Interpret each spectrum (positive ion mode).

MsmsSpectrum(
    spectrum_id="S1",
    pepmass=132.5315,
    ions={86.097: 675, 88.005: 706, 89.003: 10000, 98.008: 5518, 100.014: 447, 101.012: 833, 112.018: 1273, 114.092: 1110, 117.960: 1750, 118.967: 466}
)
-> No formula scored well. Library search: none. Retention time: 40.4 min.

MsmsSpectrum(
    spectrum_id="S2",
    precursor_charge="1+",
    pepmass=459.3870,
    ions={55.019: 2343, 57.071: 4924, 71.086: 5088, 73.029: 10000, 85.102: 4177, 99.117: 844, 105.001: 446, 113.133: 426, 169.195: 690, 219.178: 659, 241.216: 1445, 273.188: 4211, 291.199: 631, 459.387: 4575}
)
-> Low-mass fragments fit 169.195 C12H25+, 99.117 C7H15+. No formula scored well. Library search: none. Retention time: 40.4 min.

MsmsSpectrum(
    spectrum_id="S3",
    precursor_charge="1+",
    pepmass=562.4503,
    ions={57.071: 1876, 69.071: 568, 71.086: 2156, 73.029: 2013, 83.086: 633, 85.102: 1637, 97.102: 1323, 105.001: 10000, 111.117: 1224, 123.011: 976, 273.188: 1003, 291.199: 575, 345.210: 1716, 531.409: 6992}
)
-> Precursor loses CH5N to 531.409. Ion formula probably C31H64NO5S+. A better scan would help confirm this. Confidence 0.71. Retention time: 40.4 min.

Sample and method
Sample origin: Piper auritum
Instrument: Q Exactive
Material: stem
Title: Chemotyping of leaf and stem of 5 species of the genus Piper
